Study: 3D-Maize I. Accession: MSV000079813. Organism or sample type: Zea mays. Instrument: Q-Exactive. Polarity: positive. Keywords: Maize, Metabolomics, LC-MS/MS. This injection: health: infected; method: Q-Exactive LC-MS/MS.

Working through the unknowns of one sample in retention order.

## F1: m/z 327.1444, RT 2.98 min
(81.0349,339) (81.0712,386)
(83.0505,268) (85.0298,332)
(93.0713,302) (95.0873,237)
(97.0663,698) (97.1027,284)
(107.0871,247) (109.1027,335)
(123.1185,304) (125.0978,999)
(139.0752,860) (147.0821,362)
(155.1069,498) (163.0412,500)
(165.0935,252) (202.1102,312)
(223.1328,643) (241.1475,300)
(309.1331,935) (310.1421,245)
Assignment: Tentative composition C16H23O7+.

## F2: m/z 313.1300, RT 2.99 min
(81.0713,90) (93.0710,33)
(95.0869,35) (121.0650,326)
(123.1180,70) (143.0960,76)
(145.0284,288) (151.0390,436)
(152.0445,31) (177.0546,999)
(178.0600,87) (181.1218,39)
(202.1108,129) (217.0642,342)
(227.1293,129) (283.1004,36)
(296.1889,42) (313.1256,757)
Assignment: Neutral losses: C3H2O3 to 227.1293. Candidate ion formulas, none certain: C16H17N4O3+ (62% of fragment height). The first would be C16H16N4O3 as [M+H]+. Assuming C16H17N4O3+: fragment formulas: 227.1293 C13H15N4+, 177.0546 C10H9O3+, 151.0390 C8H7O3+, 145.0284 C9H5O2+, 121.0650 C8H9O+.

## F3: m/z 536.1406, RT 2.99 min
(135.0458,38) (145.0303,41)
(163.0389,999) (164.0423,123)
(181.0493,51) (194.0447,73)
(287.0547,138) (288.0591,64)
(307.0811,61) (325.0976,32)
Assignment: Ion C24H26NO13+, likely [M+NH4]+ of C24H22O13; structure open. (p = 0.86).
Fragment ions: 307.0811 = C15H15O7+ | 287.0547 = C15H11O6+ | 194.0447 = C9H8NO4+ | 181.0493 = C9H9O4+ | 163.0389 = C9H7O3+

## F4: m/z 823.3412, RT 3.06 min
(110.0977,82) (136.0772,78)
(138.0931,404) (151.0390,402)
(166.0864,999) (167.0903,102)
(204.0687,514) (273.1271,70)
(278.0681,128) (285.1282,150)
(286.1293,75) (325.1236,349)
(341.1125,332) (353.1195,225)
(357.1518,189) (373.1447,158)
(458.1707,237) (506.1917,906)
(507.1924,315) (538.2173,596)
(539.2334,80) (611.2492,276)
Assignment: Ion C41H51N4O14+, likely [M+H]+ of C41H50N4O14; structure open. Class: Tetrapyrroles and derivatives. (p = 0.81).
Fragment ions: 506.1917 = C27H28N3O7+ | 458.1707 = C26H24N3O5+ | 357.1518 = C12H25N2O10+ | 341.1125 = C18H17N2O5+ | 286.1293 = C13H20NO6+ | 285.1282 = C21H17O+ | 278.0681 = C16H10N2O3+• | 273.1271 = C20H17O+ | 204.0687 = C14H8N2+• | 166.0864 = C9H12NO2+ | 151.0390 = C8H7O3+

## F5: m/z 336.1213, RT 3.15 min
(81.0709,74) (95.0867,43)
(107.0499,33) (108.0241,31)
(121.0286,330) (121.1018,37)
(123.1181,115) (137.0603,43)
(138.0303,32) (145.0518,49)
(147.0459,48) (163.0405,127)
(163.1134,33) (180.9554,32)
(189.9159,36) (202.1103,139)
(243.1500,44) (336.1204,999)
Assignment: Tentative composition C18H19NNaO4+. (p = 0.86).
Fragment ions: 336.1204 = C18H19NNaO4+ (precursor) | 163.0405 = C10H6NNa+• | 145.0518 = C9H7NO+• | 137.0603 = C8H9O2+ | 121.1018 = C9H13+ | 121.0286 = C7H5O2+ | 107.0499 = C7H7O+ | 81.0709 = C6H9+

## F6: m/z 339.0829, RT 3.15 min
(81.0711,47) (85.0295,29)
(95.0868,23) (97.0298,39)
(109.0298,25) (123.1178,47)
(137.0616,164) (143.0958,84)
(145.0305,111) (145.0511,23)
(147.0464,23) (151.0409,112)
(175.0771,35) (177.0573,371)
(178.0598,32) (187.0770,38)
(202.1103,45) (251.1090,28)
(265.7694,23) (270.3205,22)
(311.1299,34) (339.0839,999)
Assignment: Small ions: 145.0511 C7H5N4+, 123.1178 C9H15+.

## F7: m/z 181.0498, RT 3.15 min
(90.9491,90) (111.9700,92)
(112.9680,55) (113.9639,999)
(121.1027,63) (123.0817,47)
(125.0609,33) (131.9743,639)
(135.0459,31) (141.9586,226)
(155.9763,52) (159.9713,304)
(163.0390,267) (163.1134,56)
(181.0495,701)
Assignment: Tentative composition C9H9O4+. Much of the strong signal is not assigned to this ion.

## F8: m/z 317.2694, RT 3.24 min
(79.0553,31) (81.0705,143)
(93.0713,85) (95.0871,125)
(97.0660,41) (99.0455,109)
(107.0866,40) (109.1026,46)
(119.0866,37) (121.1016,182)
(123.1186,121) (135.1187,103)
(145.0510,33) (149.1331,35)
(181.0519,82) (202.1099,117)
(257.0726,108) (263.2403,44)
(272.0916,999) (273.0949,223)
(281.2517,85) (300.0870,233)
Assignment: Ion C18H37O4+, likely [M+H]+ of C18H36O4; structure open. Much of the strong signal is not assigned to this ion.

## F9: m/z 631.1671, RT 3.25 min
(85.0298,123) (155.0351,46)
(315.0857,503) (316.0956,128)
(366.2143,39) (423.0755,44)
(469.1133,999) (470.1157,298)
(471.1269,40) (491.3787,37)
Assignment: Tentative composition C30H31O15+. (p = 0.67).
Fragment ions: 469.1133 = C24H21O10+ | 316.0956 = C17H16O6+• | 315.0857 = C17H15O6+ | 155.0351 = C7H7O4+

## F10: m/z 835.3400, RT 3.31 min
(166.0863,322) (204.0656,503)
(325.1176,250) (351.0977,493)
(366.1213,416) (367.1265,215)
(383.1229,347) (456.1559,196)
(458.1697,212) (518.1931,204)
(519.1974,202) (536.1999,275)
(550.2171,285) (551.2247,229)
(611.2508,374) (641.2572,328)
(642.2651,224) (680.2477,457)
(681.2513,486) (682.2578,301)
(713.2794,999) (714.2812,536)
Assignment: Tentative composition C42H51N4O14+. This scan alone may not settle the call. (p = 0.75).
Fragment ions: 714.2812 = C39H42N2O11+• | 713.2794 = C37H45O14+ | 681.2513 = C34H39N3O12+• | 642.2651 = C32H40N3O11+ | 551.2247 = C26H35N2O11+ | 536.1999 = C22H34NO14+ | 519.1974 = C25H31N2O10+ | 518.1931 = C28H28N3O7+ | 456.1559 = C26H22N3O5+ | 383.1229 = C20H19N2O6+ | 367.1265 = C15H19N4O7+ | 366.1213 = C20H18N2O5+• | 351.0977 = C19H15N2O5+ | 325.1176 = C18H17N2O4+ | 204.0656 = C11H10NO3+ | 166.0863 = C9H12NO2+

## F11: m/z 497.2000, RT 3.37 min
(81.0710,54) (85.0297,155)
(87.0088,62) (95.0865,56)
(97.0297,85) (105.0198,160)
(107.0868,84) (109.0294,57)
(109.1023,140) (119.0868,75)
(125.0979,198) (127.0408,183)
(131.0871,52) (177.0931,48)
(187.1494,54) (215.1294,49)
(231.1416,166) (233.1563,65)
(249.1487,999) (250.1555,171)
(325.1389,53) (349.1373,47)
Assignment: Small ions: 109.0294 C6H5O2+, 95.0865 C7H11+.

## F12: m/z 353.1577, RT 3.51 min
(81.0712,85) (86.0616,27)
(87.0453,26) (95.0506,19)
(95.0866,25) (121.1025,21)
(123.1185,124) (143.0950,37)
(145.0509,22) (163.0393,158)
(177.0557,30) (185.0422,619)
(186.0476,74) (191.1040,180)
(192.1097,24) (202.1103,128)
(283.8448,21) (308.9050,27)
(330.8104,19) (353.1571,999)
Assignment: Ion C16H26NaO7+, likely [M+Na]+ of C16H26O7; structure open. (p = 0.77).
Fragment ions: 353.1571 = C16H26NaO7+ (precursor) | 191.1040 = C10H16NaO2+ | 185.0422 = C6H10NaO5+ | 177.0557 = C10H9O3+ | 163.0393 = C9H7O3+ | 95.0866 = C7H11+

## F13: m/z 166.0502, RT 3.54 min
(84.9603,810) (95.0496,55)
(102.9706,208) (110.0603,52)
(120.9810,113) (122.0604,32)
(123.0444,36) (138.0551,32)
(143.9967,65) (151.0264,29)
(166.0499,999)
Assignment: Likely calcium adduct ion: CaC2H12N3O3+. (p = 0.59)

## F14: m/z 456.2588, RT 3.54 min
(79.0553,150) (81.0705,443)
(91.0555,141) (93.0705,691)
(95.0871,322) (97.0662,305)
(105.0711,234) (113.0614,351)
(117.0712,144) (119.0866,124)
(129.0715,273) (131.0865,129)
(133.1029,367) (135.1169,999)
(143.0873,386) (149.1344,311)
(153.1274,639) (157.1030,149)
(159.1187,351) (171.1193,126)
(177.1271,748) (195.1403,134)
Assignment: Tentative composition C23H38NO8+. This scan alone may not settle the call. (p = 0.78).
Fragment ions: 177.1271 = C12H17O+ | 153.1274 = C10H17O+ | 135.1169 = C10H15+ | 131.0865 = C10H11+ | 119.0866 = C9H11+ | 93.0705 = C7H9+ | 81.0705 = C6H9+ | 79.0553 = C6H7+

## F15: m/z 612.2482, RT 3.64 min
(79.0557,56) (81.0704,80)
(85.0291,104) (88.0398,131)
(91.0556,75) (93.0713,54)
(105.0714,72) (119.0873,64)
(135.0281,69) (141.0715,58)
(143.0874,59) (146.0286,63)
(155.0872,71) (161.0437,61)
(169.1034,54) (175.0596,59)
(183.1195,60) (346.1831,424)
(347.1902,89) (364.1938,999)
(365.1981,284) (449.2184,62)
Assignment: Small ions: 88.0398 C3H6NO2+, 85.0291 C4H5O2+, 81.0704 C6H9+.

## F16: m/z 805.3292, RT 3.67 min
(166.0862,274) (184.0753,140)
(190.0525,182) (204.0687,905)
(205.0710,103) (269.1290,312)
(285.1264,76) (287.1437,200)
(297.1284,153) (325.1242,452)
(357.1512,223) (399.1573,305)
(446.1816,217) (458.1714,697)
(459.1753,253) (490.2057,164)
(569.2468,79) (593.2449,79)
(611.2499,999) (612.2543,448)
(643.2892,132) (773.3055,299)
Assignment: Likely Ep-PxB-5, C=CC1=C(C)C(=Cc2[nH]c(C3c4[nH]c(Cc5[nH]c(C=O)c(C)c5CCOC5OC(CO)C(O)C(O)C5O)c(C)c4C(=O)C3C(=O)OC)c(CCC(=O)O)c2C)NC1=O or a close isomer (C41H48N4O13, [M+H]+). (p = 0.86).
Fragment ions: 773.3055 = C40H45N4O12+ | 569.2468 = C25H37N4O11+ | 458.1714 = C26H24N3O5+ | 446.1816 = C23H28NO8+ | 399.1573 = C21H23N2O6+ | 357.1512 = C12H25N2O10+ | 297.1284 = C22H17O+ | 287.1437 = C21H19O+ | 269.1290 = C16H17N2O2+ | 204.0687 = C14H8N2+• | 184.0753 = C12H10NO+ | 166.0862 = C9H12NO2+
Candidates for C41H48N4O13 [M+H]+, with the chance of each: Ep-PxB-5, C=CC1=C(C)C(=Cc2[nH]c(C3c4[nH]c(Cc5[nH]c(C=O)c(C)c5CCOC5OC(CO)C(O)C(O)C5O)c(C)c4C(=O)C3C(=O)OC)c(CCC(=O)O)c2C)NC1=O (0.32) | not listed (0.68)

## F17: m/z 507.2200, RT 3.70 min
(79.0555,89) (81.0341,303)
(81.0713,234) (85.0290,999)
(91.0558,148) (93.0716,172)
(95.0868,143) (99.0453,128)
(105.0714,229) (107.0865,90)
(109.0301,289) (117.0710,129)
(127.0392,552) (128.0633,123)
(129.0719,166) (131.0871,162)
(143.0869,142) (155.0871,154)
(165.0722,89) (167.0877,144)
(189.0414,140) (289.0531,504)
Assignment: Small ions: 127.0392 C6H7O3+, 85.0290 C4H5O2+, 81.0341 C5H5O+.

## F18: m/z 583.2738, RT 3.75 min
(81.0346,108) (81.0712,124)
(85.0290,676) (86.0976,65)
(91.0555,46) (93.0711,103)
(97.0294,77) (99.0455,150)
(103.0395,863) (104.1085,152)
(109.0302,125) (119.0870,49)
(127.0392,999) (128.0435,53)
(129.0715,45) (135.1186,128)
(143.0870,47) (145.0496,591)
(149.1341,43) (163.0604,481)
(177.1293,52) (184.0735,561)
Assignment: Small ions: 127.0392 C6H7O3+, 103.0395 C4H7O3+, 97.0294 C5H5O2+, 85.0290 C4H5O2+.

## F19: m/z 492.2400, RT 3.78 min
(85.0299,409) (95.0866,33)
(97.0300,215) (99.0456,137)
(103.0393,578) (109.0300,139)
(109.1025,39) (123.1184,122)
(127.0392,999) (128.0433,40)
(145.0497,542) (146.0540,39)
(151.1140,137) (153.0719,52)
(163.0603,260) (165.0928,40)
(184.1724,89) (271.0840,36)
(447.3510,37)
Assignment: Small ions: 127.0392 C6H7O3+, 103.0393 C4H7O3+.

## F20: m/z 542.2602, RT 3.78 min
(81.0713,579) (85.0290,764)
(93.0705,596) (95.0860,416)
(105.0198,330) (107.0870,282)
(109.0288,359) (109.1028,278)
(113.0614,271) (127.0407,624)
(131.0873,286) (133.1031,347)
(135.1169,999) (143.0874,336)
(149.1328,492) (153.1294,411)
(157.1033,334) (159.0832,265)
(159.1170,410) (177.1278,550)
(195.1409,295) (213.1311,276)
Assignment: Ion formula C26H40NO11+; adduct and structure open.

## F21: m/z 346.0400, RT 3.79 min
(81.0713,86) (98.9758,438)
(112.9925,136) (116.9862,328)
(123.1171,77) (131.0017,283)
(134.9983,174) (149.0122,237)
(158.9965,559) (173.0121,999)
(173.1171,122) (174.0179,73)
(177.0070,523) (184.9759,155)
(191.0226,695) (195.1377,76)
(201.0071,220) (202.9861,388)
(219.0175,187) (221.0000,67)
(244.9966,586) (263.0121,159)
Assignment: Likely iron adduct ion: FeC18H14N2O2+. (p = 0.57)

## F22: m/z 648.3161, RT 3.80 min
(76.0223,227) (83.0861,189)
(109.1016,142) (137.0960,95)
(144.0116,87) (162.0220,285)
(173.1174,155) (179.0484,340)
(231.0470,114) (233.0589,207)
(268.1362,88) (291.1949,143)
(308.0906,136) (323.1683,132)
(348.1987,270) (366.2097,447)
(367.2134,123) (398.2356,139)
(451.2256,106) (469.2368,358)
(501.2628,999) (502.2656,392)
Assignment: Small ions: 109.1016 C8H13+, 83.0861 C6H11+.
